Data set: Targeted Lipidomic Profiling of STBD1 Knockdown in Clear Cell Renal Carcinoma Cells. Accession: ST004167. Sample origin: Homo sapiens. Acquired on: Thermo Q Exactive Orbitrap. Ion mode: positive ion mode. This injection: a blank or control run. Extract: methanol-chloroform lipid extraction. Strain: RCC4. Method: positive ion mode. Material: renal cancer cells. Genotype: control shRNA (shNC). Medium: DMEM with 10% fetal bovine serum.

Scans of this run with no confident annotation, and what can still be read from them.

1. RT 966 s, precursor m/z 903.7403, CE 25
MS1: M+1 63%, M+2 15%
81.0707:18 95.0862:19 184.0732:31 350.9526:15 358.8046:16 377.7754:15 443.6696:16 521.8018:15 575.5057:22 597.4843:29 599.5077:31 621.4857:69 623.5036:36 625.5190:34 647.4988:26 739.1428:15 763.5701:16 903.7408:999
By mass alone: 95.0862 C7H11+, 81.0707 C6H9+. No confident formula. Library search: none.

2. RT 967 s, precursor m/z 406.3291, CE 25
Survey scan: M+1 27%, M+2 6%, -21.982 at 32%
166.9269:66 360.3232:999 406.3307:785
Best ion formula, uncertain: C23H45NNaO3+. A better scan would help confirm this.

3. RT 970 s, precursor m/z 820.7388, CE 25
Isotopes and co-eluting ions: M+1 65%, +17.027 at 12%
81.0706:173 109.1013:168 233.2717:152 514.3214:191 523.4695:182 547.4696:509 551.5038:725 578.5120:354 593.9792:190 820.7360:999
By mass alone: 109.1013 C8H13+, 81.0706 C6H9+. No confident formula. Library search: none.

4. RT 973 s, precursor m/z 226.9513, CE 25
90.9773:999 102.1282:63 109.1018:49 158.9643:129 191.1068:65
Reads as salt cluster ion (C3HO4F3Na3+).

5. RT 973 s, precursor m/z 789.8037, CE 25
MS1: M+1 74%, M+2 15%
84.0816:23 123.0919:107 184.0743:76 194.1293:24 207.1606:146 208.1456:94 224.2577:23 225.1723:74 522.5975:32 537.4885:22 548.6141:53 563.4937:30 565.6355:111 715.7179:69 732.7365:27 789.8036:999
By mass alone: 123.0919 C7H11N2+, 84.0816 C5H10N+. Often a marker: 84.0816 (lysine or pipecolate immonium); isomers are possible. No confident formula. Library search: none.

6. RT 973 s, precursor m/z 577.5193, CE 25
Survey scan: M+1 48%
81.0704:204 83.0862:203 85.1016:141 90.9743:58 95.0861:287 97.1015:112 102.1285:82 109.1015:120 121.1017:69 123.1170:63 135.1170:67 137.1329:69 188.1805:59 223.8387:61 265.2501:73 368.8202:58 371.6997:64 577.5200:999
C37H69O4+; most likely C37H70O5 as [M+H-H2O]+. No structure assigned. Class: Glycerolipids.
Assigned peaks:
81.0704 C6H9+
83.0862 C6H11+
85.1016 C6H13+
95.0861 C7H11+
97.1015 C7H13+
109.1015 C8H13+
121.1017 C9H13+
123.1170 C9H15+
135.1170 C10H15+
137.1329 C10H17+
577.5200 C37H69O4+ precursor

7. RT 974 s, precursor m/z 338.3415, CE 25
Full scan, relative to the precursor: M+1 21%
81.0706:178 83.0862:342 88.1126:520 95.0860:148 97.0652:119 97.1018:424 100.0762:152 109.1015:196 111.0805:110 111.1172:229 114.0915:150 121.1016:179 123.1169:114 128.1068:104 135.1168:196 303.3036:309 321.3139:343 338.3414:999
C22H44NO+; most likely C22H43NO as [M+H]+. No structure assigned. Class: Fatty Acyls.
Assigned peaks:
81.0706 C6H9+
83.0862 C6H11+
88.1126 C5H14N+
95.0860 C7H11+
97.0652 C6H9O+
97.1018 C7H13+
100.0762 C5H10NO+
109.1015 C8H13+
111.0805 C7H11O+
111.1172 C8H15+
114.0915 C6H12NO+
121.1016 C9H13+
123.1169 C9H15+
128.1068 C7H14NO+
135.1168 C10H15+
338.3414 C22H44NO+ precursor

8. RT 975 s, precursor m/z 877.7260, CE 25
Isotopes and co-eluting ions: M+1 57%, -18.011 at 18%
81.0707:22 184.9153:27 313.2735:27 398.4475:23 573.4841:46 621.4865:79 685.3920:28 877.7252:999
Best ion formula, uncertain: C55H98NaO6+. A better scan would help confirm this.

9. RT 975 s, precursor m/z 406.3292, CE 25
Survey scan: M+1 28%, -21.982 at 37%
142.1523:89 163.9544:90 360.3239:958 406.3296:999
Best ion formula, uncertain: C23H45NNaO3+.

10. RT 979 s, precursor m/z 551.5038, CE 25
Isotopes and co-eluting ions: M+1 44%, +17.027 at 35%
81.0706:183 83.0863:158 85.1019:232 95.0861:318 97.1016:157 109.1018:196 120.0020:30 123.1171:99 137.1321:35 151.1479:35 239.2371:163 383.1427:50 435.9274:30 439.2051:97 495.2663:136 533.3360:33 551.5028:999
The ion is C35H67O4+. Class: Glycerolipids.
Assigned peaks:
81.0706 C6H9+
83.0863 C6H11+
85.1019 C6H13+
95.0861 C7H11+
97.1016 C7H13+
109.1018 C8H13+
123.1171 C9H15+
151.1479 C11H19+
239.2371 C16H31O+
551.5028 C35H67O4+ precursor

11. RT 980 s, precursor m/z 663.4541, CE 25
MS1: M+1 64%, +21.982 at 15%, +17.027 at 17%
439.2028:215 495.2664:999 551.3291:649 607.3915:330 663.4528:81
[M+H]+ of C42H63O4P, probably Tris(2,4-di-tert-butylphenyl)phosphate, CC(C)(C)c1ccc(OP(=O)(Oc2ccc(C(C)(C)C)cc2C(C)(C)C)Oc2ccc(C(C)(C)C)cc2C(C)(C)C)c(C(C)(C)C)c1.

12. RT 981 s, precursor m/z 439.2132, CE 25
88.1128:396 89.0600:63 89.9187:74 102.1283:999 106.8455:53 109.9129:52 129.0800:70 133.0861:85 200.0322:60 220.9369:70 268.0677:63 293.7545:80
By mass alone: 133.0861 C6H13O3+, 102.1283 C6H16N+, 89.0600 C4H9O2+, 88.1128 C5H14N+. No confident formula. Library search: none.

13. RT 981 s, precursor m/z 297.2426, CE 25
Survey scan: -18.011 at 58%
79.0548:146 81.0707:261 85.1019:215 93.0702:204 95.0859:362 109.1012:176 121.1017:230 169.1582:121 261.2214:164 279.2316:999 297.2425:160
The ion is C18H33O3+.
Assigned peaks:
79.0548 C6H7+
81.0707 C6H9+
85.1019 C6H13+
93.0702 C7H9+
95.0859 C7H11+
109.1012 C8H13+
121.1017 C9H13+
297.2425 C18H33O3+ precursor

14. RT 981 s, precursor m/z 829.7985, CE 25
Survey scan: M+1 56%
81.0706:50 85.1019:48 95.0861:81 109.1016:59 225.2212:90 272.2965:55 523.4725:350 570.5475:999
By mass alone: 109.1016 C8H13+, 95.0861 C7H11+. No confident formula. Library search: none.

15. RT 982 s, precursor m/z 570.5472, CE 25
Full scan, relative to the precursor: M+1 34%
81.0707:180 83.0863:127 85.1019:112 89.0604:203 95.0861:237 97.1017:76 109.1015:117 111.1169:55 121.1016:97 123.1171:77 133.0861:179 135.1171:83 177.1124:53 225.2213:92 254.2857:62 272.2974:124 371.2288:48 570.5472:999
By mass alone: 135.1171 C10H15+, 133.0861 C6H13O3+, 123.1171 C9H15+, 121.1016 C9H13+, 111.1169 C8H15+, 109.1015 C8H13+, 97.1017 C7H13+, 95.0861 C7H11+, 89.0604 C4H9O2+, 85.1019 C6H13+, 83.0863 C6H11+, 81.0707 C6H9+. Often a marker: 133.0861 (polyethylene glycol unit), 89.0604 (polyethylene glycol unit); isomers are possible. No confident formula. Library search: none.
